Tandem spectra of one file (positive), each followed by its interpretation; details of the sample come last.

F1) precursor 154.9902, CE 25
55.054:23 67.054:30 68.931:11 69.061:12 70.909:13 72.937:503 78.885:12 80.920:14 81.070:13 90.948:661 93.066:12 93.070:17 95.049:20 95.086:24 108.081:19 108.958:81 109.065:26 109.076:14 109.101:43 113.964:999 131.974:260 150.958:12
Likely inorganic or metal-containing ion. (p = 0.80) The spectrum may be mixed. Retention time: 9.2 min.

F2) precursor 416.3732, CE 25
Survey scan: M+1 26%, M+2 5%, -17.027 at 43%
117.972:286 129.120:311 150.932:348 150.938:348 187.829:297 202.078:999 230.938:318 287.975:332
Ion formula probably C24H50NO4+. Much of the strong signal is not assigned to this ion. Retention time: 8.9 min.

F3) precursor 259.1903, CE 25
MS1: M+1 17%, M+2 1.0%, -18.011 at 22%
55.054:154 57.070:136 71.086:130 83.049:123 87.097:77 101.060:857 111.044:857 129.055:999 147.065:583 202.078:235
[M+H]+ of C14H26O4; probably Mono(2-ethylhexyl) adipate, CCCCC(CC)COC(=O)CCCCC(=O)O or a near isomer. (p = 0.83). Retention time: 9.1 min.
Possible structures for C14H26O4 [M+H]+ (probability): Mono(2-ethylhexyl) adipate, CCCCC(CC)COC(=O)CCCCC(=O)O: 20%; Diisobutyl adipate, CC(C)COC(=O)CCCCC(=O)OCC(C)C: 4%; none of these: 76%

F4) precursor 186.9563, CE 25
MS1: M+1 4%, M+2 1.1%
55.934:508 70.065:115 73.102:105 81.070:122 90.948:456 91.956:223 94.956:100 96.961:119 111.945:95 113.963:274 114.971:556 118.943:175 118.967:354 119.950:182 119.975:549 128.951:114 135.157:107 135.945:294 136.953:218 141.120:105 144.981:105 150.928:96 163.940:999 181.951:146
Likely inorganic or metal-containing ion. (p = 0.80). Retention time: 9.1 min.

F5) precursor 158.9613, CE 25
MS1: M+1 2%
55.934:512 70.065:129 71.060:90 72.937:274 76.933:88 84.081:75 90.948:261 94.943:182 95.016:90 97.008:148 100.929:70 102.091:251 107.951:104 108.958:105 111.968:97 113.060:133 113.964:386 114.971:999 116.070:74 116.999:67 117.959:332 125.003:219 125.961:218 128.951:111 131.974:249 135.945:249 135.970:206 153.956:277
Likely inorganic or metal-containing ion. (p = 0.80). Retention time: 8.9 min.

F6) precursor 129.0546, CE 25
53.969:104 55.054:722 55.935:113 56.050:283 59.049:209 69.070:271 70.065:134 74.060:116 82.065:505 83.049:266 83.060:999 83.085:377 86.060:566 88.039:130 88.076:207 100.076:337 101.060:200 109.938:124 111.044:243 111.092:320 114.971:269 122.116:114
Losses from the precursor: C2H2O3 to 55.054. Small ions: 111.044 C6H7O2+, 101.060 C5H9O2+, 83.060 C4H7N2+, 83.049 C5H7O+, 69.070 C5H9+, 59.049 C3H7O+, 56.050 C3H6N+, 55.054 C4H7+. No confident formula. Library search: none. The spectrum may be mixed. Retention time: 8.9 min.

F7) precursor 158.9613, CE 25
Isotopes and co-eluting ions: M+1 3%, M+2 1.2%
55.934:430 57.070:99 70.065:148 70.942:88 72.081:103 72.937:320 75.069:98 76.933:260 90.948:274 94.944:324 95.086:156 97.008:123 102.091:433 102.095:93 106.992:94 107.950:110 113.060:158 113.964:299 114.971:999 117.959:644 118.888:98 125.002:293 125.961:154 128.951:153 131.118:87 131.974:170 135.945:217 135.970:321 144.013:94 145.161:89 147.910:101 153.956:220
Likely inorganic or metal-containing ion. (p = 0.80). Retention time: 9.4 min.

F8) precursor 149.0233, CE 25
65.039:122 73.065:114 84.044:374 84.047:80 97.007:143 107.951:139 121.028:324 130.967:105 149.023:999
Losses from the precursor: CO to 121.028. Ion formula probably C8H5O3+. The spectrum may be mixed. Retention time: 9.4 min.

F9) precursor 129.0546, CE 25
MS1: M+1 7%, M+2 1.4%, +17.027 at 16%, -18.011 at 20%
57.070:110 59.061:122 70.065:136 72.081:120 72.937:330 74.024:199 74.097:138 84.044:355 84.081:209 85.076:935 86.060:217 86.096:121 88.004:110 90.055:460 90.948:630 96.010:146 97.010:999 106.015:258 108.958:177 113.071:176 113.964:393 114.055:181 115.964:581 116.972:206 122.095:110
Small ions: 84.044 C4H6NO+, 74.024 C2H4NO2+, 59.061 C2H7N2+, 57.070 C4H9+. Often a marker: 84.044 (glutamate or glutamine fragment); isomers are possible. No confident formula. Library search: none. Retention time: 9.4 min.

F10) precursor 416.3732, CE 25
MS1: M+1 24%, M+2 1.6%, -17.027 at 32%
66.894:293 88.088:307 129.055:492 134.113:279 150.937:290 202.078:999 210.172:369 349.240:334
C24H50NO4+; most likely C24H46O4 as [M+NH4]+. No structure assigned. Retention time: 9.1 min.

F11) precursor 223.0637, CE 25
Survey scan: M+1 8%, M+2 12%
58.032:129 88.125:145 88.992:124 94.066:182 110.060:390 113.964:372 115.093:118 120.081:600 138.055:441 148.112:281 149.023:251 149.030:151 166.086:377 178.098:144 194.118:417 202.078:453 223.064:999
Small ions: 120.081 C8H10N+, 110.060 C6H8NO+, 94.066 C6H8N+. Often a marker: 120.081 (phenylalanine immonium); isomers are possible. No confident formula. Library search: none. Retention time: 8.9 min.

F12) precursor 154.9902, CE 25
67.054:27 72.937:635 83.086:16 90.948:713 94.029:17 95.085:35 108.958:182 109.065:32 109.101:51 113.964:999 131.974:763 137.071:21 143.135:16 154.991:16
Likely inorganic or metal-containing ion. (p = 0.80) The spectrum may be mixed. Retention time: 9.3 min.

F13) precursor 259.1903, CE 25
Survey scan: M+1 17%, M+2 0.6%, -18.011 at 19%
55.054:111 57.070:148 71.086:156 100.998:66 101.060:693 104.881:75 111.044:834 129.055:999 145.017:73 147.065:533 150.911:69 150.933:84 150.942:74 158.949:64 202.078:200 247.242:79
[M+H]+ of C14H26O4; probably Mono(2-ethylhexyl) adipate, CCCCC(CC)COC(=O)CCCCC(=O)O or a near isomer. (p = 0.81). Retention time: 9.4 min.
Possible structures for C14H26O4 [M+H]+ (probability): Mono(2-ethylhexyl) adipate, CCCCC(CC)COC(=O)CCCCC(=O)O: 20%; Diisobutyl adipate, CC(C)COC(=O)CCCCC(=O)OCC(C)C: 4%; none of these: 76%

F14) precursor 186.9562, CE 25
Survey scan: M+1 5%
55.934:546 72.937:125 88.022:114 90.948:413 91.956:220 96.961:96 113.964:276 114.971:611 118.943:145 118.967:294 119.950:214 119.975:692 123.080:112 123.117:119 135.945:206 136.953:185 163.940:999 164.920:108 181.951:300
Likely inorganic or metal-containing ion. (p = 0.80). Retention time: 8.9 min.

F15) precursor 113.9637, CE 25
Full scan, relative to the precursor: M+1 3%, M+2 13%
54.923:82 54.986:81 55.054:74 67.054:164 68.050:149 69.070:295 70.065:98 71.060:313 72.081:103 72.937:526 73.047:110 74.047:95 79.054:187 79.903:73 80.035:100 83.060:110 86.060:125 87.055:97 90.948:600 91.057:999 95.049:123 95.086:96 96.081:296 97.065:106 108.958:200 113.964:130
No confident formula. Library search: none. Retention time: 9.4 min.

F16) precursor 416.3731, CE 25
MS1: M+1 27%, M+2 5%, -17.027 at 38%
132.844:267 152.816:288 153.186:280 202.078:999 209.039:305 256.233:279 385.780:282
Ion formula probably C24H50NO4+. Much of the strong signal is not assigned to this ion. Retention time: 9.5 min.

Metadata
Source: Homo sapiens
Instrument: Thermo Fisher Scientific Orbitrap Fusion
This injection: clinical group: maternal vitamin D sufficient (25-D >45 ng/mL); extract: methanol; material: infant stool; vitamin d status: High; chromatography: Reversed phase; Phenomenex Luna C18 (100 mm x 1 mm, 3-micron, 100 angstrom Pore); sample source: Infant Stool MS Ionization
Study: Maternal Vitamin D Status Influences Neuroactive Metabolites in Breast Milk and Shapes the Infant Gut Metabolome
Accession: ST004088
